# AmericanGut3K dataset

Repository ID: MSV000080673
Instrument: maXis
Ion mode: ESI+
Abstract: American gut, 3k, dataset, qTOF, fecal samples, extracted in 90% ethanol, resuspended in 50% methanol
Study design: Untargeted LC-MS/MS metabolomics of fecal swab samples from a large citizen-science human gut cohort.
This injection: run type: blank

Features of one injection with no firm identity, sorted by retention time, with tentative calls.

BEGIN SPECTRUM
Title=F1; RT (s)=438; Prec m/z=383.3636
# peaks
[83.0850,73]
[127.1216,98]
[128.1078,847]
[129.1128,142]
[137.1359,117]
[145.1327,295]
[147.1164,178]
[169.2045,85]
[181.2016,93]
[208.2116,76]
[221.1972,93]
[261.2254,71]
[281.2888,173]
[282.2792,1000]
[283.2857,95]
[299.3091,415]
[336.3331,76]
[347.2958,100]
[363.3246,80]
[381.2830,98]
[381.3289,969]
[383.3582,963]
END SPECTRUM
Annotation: Low-mass fragments fit 147.1164 C11H15+, 83.0850 C6H11+.

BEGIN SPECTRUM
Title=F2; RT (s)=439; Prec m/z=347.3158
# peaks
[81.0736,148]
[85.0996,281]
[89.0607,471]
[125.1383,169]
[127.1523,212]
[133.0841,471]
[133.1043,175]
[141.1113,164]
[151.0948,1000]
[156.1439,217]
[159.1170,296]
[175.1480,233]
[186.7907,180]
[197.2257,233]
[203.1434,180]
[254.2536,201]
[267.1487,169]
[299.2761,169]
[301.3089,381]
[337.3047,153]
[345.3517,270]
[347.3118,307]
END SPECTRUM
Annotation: Composition C20H43O4+; not identified further. A better scan would help confirm this. Much of the strong signal is not assigned to this ion.

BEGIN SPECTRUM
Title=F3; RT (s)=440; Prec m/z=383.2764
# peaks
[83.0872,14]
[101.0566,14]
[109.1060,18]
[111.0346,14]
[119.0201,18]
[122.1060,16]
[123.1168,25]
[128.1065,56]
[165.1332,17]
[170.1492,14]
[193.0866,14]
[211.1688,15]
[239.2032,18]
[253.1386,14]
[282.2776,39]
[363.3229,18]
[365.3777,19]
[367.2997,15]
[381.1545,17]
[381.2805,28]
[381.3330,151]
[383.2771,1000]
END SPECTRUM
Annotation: Low-mass fragments fit 123.1168 C9H15+.

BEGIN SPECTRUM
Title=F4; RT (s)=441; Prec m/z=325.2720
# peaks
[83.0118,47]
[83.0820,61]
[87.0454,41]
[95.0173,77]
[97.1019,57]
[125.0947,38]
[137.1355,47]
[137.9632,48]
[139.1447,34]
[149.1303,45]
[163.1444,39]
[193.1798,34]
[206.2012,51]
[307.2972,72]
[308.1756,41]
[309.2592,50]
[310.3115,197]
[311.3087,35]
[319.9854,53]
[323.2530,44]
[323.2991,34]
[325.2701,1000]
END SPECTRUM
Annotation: Low-mass fragments fit 97.1019 C7H13+, 83.0118 C4H3O2+.

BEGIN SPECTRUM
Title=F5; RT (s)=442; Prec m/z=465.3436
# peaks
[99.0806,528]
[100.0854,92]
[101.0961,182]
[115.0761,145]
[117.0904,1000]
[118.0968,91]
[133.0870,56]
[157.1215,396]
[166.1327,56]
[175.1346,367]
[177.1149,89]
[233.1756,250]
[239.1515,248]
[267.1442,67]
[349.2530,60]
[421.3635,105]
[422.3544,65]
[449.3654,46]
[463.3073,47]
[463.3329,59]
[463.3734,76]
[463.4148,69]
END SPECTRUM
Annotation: Low-mass fragments fit 118.0968 C4H12N3O+, 115.0761 C6H11O2+, 99.0806 C6H11O+. Candidate ion formulas, none certain: C25H45N4O4+, score 0.16.

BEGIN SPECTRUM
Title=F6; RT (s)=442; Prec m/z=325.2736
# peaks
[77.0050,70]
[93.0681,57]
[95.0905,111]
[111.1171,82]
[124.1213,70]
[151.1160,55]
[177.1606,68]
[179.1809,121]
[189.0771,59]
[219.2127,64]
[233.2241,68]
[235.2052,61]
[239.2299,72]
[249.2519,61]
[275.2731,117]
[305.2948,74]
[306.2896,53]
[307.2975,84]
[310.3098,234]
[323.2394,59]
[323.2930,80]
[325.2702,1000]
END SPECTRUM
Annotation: Low-mass fragments fit 111.1171 C8H15+.

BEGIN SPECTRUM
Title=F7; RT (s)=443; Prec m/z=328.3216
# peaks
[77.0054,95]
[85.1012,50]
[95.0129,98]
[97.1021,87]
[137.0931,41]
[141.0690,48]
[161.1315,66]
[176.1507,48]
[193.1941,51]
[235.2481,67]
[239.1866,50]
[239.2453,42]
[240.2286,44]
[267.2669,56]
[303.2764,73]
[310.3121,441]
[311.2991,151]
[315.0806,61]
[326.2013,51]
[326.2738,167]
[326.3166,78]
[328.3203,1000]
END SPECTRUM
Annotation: Composition C20H42NO2+; not identified further.

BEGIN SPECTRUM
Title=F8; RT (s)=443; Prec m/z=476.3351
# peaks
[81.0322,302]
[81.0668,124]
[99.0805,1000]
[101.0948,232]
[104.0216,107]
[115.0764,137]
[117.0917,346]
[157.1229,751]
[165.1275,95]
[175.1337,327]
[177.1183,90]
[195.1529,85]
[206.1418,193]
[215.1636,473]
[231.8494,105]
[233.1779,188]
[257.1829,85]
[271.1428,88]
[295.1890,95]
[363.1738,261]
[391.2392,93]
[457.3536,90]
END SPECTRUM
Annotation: Low-mass fragments fit 165.1275 C11H17O+, 157.1229 C9H17O2+, 117.0917 C6H13O2+, 99.0805 C6H11O+.

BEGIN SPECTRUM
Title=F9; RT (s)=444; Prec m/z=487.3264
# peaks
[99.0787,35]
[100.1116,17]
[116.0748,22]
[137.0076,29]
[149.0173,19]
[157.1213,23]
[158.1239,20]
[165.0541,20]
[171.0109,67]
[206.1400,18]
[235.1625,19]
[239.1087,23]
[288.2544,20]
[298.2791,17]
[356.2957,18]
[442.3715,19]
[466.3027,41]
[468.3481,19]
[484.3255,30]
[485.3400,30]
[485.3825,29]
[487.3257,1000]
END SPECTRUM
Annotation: Ion formula probably C24H48NaO8+. Another ion of the same compound would help confirm this.

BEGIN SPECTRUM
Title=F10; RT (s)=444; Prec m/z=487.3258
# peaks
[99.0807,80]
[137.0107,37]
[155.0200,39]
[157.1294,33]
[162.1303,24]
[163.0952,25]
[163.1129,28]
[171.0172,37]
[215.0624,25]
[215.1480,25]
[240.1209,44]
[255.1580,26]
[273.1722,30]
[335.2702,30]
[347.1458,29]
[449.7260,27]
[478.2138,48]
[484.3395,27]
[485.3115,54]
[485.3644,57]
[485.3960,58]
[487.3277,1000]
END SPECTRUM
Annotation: Low-mass fragments fit 99.0807 C6H11O+.

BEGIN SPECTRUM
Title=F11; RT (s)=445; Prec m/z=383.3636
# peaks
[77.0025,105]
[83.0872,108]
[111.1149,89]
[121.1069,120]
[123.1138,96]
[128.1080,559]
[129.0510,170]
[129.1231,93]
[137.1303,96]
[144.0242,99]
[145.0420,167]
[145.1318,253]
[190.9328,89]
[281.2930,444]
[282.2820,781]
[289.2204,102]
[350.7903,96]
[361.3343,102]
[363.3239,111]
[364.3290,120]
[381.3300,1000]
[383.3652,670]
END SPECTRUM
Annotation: Unknown.

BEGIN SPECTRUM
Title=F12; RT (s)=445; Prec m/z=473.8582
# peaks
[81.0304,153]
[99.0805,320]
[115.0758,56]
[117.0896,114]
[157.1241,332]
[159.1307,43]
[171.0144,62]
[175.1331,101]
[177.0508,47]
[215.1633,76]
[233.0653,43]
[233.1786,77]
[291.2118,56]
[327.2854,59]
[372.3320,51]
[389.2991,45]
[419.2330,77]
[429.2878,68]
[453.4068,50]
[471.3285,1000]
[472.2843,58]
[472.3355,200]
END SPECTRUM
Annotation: Low-mass fragments fit 115.0758 C6H11O2+, 99.0805 C6H11O+.

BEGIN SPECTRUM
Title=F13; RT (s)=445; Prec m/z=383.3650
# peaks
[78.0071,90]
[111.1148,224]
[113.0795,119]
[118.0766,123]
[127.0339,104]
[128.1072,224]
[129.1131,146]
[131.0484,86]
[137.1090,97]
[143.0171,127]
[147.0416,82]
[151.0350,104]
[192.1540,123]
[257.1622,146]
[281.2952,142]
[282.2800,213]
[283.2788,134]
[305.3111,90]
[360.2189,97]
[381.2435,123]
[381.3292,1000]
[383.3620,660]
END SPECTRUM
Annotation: Low-mass fragments fit 128.1072 C7H14NO+.

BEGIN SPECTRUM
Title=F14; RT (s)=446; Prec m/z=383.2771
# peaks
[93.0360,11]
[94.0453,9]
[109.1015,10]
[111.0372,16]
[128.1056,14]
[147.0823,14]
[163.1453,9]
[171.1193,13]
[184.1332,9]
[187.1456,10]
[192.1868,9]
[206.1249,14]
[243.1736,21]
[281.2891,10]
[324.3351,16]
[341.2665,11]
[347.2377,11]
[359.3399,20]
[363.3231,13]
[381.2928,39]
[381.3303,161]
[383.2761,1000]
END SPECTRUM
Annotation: Ion formula probably C22H39O5+. A better scan would help confirm this.

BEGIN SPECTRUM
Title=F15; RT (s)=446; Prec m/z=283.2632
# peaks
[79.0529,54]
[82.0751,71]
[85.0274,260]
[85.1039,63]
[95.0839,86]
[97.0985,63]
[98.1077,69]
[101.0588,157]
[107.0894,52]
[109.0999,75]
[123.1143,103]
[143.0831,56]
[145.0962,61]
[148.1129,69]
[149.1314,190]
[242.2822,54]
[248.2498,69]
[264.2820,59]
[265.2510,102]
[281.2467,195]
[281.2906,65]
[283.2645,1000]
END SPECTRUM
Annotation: Composition C18H35O2+; not identified further.
